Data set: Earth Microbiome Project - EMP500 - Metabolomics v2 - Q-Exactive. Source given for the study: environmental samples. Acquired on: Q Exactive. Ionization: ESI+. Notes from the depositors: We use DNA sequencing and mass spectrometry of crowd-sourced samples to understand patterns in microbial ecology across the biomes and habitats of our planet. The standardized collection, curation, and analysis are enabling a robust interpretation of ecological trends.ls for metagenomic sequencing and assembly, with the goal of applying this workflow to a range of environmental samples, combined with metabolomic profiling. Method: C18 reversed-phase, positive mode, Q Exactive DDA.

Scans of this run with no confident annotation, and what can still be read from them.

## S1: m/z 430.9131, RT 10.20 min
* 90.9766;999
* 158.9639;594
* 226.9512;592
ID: Probably not a sample metabolite as such: salt cluster ion, C6H6O12Na7+.

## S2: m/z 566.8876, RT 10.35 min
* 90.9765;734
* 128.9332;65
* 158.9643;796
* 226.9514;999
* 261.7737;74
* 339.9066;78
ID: Likely inorganic or metal-containing ion.

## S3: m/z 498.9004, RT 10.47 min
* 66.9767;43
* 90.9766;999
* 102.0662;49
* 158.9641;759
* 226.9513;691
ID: Probably not a sample metabolite as such: salt cluster ion, C7H3O10F6Na6+.

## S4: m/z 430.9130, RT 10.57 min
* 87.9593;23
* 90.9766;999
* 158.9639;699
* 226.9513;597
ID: Probably not a sample metabolite as such: salt cluster ion, C6H6O12Na7+.

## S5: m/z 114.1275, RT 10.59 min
* 53.0027;20
* 58.0655;999 = C3H8N+ (C4H8 lost)
* 71.0857;202 = C5H11+ (C2H5N lost)
* 88.1154;21
* 97.0507;21
* 114.1277;321 = precursor
ID: Likely formula C7H15N ([M+H]+, ion C7H16N+).

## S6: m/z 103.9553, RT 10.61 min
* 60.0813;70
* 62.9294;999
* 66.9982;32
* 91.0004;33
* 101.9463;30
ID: Likely inorganic or metal-containing ion.

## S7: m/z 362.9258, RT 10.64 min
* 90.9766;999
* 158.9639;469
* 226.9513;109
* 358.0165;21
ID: Probably not a sample metabolite as such: salt cluster ion, C5H5O10Na6+.

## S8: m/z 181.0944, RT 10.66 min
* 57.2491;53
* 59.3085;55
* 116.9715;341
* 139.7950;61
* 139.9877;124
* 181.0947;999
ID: The ion is C7H14N2NaO2+. A better scan would help confirm this.

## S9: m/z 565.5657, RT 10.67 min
* 101.0925;22
* 103.1260;23
* 247.1318;27
* 271.6966;26
* 281.2950;264 = C18H37N2+
* 282.2788;999 = C18H36NO+
* 282.3103;48
* 299.3058;204 = C18H39N2O+
* 309.3257;248 = C20H41N2+
* 310.3101;857 = C20H40NO+
* 327.3359;191 = C20H43N2O+
* 565.5686;66 = precursor
ID: Likely N-[2-(hexadecanoylamino)ethyl]octadecanamide, CCCCCCCCCCCCCCCCCC(=O)NCCNC(=O)CCCCCCCCCCCCCCC or a close isomer (C36H72N2O2, [M+H]+).
Chance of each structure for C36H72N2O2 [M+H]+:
- N-[2-(hexadecanoylamino)ethyl]octadecanamide, CCCCCCCCCCCCCCCCCC(=O)NCCNC(=O)CCCCCCCCCCCCCCC 73%
- not listed 27%

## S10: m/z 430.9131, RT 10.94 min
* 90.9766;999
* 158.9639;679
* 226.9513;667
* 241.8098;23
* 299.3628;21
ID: Probably not a sample metabolite as such: salt cluster ion, C6H6O12Na7+.

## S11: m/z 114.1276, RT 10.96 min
* 53.0027;21
* 58.0655;999 = C3H8N+ (C4H8 lost)
* 71.0857;180 = C5H11+ (C2H5N lost)
* 109.0994;23
* 114.1277;295 = precursor
ID: Likely formula C7H15N ([M+H]+, ion C7H16N+).

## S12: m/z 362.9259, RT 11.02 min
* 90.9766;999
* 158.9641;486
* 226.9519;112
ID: Probably not a sample metabolite as such: salt cluster ion, C5H5O10Na6+.

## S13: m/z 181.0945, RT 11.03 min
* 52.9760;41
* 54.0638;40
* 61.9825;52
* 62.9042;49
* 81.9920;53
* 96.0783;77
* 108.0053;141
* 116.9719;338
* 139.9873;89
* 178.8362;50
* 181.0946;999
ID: Tentative composition C7H14N2NaO2+.

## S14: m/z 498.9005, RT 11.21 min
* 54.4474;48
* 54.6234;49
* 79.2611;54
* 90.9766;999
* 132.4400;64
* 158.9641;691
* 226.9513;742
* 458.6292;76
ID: Probably not a sample metabolite as such: salt cluster ion, C7H3O10F6Na6+.

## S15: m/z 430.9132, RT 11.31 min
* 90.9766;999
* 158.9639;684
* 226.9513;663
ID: Probably not a sample metabolite as such: salt cluster ion, C6H6O12Na7+.

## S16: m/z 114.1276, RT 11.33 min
* 53.0026;29
* 58.0656;999 = C3H8N+ (C4H8 lost)
* 71.0858;197 = C5H11+ (C2H5N lost)
* 114.1276;302 = precursor
ID: Likely formula C7H15N ([M+H]+, ion C7H16N+).

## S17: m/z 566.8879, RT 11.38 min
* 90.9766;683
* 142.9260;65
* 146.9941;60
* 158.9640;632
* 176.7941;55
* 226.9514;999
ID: Likely inorganic or metal-containing ion.

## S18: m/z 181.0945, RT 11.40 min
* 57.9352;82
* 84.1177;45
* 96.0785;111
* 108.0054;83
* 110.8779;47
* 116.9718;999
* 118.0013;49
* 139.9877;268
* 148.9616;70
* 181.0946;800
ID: Tentative composition C7H14N2NaO2+. Much of the strong signal is not assigned to this ion.

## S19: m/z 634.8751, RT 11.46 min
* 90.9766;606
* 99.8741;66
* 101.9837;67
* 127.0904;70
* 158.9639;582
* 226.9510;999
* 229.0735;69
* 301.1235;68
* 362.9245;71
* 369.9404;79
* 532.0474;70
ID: Likely inorganic or metal-containing ion.

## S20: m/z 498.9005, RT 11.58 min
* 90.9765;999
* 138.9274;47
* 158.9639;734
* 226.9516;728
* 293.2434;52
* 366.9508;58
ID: Probably not a sample metabolite as such: salt cluster ion, C7H3O10F6Na6+.

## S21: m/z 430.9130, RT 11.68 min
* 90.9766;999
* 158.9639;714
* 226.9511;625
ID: Probably not a sample metabolite as such: salt cluster ion, C6H6O12Na7+.

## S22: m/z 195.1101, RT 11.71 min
* 64.0161;16 = C2H3NNa+
* 108.0055;163 = C3H3NNaO2+ (C5H13N lost)
* 110.0939;169 = C5H13NNa+ (C3H3NO2 lost)
* 195.1101;999 = precursor
ID: Likely formula C8H16N2O2 ([M+Na]+, ion C8H16N2NaO2+). Likely class: Carboxylic acids and derivatives.

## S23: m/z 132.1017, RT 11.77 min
* 60.0812;346 = C3H10N+ (C3H4O2 lost)
* 62.9294;281
* 73.0286;999 = C3H5O2+ (C3H9N lost)
* 86.0964;27
* 103.9553;20
* 121.9660;245
* 132.1018;638 = precursor
ID: Likely formula C6H14NO2 ([M]+, ion C6H14NO2+).
Chance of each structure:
- 2-formyloxyethyl(trimethyl)azanium, C[N+](C)(C)CCOC=O as [M]+ 44%
- Beta-alanine betaine, C[N+](C)(C)CCC(=O)[O-] as [M+H]+ 11%
- not listed 45%

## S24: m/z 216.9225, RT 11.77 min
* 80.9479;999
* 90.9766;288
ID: Probably not a sample metabolite as such: salt cluster ion, C2H2O4ClNa4+.

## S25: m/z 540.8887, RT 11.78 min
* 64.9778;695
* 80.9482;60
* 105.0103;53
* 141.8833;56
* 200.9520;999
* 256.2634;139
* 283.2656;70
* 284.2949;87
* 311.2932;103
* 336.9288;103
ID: Likely inorganic or metal-containing ion.

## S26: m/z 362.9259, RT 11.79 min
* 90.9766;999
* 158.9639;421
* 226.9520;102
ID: Probably not a sample metabolite as such: salt cluster ion, C5H5O10Na6+.

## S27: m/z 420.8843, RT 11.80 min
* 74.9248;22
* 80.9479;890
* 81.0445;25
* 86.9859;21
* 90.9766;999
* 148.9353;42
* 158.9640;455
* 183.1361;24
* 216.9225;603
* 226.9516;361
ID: Likely inorganic or metal-containing ion.

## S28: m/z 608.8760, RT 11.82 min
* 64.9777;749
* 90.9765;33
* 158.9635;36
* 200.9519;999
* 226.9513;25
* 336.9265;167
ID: Likely inorganic or metal-containing ion.

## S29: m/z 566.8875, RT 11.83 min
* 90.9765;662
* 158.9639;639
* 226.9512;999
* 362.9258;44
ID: Likely inorganic or metal-containing ion.
